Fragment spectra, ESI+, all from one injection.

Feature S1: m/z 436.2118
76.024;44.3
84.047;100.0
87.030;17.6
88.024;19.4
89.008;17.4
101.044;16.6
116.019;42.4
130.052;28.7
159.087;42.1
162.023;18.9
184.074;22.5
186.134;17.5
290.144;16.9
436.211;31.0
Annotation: Ion formula probably C18H34N3O7S+. A better scan would help confirm this. Much of the strong signal is not assigned to this ion. Elutes at 2.6 min.

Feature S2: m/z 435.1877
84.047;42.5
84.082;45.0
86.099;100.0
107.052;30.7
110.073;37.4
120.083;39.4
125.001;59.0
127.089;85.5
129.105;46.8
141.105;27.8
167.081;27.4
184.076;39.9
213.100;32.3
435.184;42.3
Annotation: By mass alone: 84.082 C5H10N+. No confident formula. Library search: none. Elutes at 2.4 min.

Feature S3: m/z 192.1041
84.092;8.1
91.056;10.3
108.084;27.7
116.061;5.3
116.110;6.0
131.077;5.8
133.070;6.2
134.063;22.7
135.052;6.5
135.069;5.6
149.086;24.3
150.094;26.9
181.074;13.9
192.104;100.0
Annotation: Composition C11H14NO2+; not identified further. A better scan would help confirm this. Much of the strong signal is not assigned to this ion. Elutes at 2.5 min.

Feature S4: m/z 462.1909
76.025;62.5
84.047;100.0
85.041;25.7 <C3H5N2O+>
86.099;41.0
93.073;18.9
116.019;31.2
125.032;33.7
130.052;31.2
162.024;28.2
177.035;34.1
179.051;24.0
184.075;29.1
233.061;27.4
308.091;61.4 <C10H18N3O6S+>
Annotation: Ion formula probably C19H32N3O8S+. Likely class: Carboxylic acids and derivatives. Estimated probability 0.76. Elutes at 2.4 min.

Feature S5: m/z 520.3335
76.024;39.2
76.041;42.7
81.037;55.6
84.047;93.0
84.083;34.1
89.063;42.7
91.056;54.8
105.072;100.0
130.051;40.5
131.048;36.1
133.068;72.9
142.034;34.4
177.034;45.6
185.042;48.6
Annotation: Ion formula probably C22H50NO12+. A better scan would help confirm this. Much of the strong signal is not assigned to this ion. Elutes at 2.5 min.

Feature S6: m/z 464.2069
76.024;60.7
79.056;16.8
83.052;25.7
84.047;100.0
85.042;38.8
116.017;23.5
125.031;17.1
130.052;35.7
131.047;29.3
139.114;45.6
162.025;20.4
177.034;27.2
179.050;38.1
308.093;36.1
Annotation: Ion C19H34N3O8S+, likely [M+H]+ of C19H33N3O8S; structure open. Much of the strong signal is not assigned to this ion. Elutes at 2.5 min.

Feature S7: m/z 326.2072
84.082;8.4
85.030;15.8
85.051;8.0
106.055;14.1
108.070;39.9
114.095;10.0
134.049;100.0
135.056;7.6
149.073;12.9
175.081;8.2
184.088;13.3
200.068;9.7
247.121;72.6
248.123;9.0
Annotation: Ion formula probably C16H28N3O4+. A better scan would help confirm this. Much of the strong signal is not assigned to this ion. Elutes at 2.4 min.

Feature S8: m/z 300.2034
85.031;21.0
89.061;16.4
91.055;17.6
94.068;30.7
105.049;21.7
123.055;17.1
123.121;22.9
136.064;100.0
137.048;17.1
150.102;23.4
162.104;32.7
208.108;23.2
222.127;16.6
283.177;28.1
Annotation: Mass differences fit NH3 to 283.177. By mass alone: 89.061 C4H9O2+. No confident formula. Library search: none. Elutes at 2.4 min.

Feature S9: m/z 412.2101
81.073;35.1
84.045;21.9 <C4H6NO+>
86.099;84.1
91.059;25.9
95.050;16.1 <C6H7O+>
98.986;15.1
104.109;66.4
109.102;17.6 <C8H13+>
123.060;14.4
125.003;44.6
133.090;17.1
162.025;17.6
184.074;100.0 <C5H15NO4P+>
412.211;20.2 <precursor>
Annotation: Ion C17H35NO8P+, likely [M+H]+ of C17H34NO8P; structure open. A better scan would help confirm this. Estimated probability 0.71. Elutes at 2.5 min.

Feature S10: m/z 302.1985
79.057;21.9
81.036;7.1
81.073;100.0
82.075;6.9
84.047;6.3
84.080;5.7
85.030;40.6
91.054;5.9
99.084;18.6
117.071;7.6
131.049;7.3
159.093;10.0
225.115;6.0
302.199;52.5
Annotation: Composition C15H28NO5+; not identified further. A better scan would help confirm this. Much of the strong signal is not assigned to this ion. Elutes at 2.4 min.

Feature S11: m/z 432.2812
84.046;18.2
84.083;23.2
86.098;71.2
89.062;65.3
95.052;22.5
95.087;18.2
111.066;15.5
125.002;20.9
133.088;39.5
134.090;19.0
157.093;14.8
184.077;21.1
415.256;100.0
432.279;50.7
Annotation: Mass differences fit NH3 to 415.256. By mass alone: 95.087 C7H11+, 86.098 C5H12N+, 84.046 C4H6NO+. No confident formula. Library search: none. Elutes at 2.4 min.

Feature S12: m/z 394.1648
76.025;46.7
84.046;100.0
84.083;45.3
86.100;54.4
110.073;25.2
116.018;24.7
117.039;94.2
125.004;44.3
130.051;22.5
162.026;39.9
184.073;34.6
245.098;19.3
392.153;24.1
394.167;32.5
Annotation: No confident formula. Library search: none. Elutes at 2.4 min.

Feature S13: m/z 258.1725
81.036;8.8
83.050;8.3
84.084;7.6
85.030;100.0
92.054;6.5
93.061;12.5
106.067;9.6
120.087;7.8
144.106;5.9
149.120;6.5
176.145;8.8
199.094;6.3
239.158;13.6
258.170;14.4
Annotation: Ion formula probably C13H24NO4+. A better scan would help confirm this. Much of the strong signal is not assigned to this ion. Elutes at 2.5 min.

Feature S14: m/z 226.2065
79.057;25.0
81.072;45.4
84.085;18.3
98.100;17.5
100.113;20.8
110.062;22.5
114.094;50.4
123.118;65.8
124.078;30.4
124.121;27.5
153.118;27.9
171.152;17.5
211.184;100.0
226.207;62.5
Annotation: No confident formula. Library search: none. Elutes at 2.4 min.

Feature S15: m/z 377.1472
79.056;11.4 <C6H7+>
84.084;13.3
118.065;12.1 <C8H8N+>
126.128;11.1 <C8H16N+>
129.073;15.5
130.052;14.3
159.094;15.0
172.091;73.6
173.092;18.8
184.080;16.2
198.069;26.1
216.079;34.4
243.091;100.0
377.147;59.4 <precursor>
Annotation: Tentatively Riboflavin, Cc1cc2nc3c(=O)[nH]c(=O)nc-3n(CC(O)C(O)C(O)CO)c2cc1C (C17H20N4O6, [M+H]+). Likely class: Pteridines and derivatives. Estimated probability 0.58. Elutes at 2.4 min.
Candidates for C17H20N4O6 [M+H]+, with the chance of each: Riboflavin, Cc1cc2nc3c(=O)[nH]c(=O)nc-3n(CC(O)C(O)C(O)CO)c2cc1C: 58%; Cc1ccc2c(nc3c(=O)[nH]c(=O)nc-3n2CC(O)C(O)C(O)CO)c1C: 8%; not listed: 34%

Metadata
Species: Mus musculus
MS platform: maXis
Sample: material: heart tissue; health: uninfected control
Title: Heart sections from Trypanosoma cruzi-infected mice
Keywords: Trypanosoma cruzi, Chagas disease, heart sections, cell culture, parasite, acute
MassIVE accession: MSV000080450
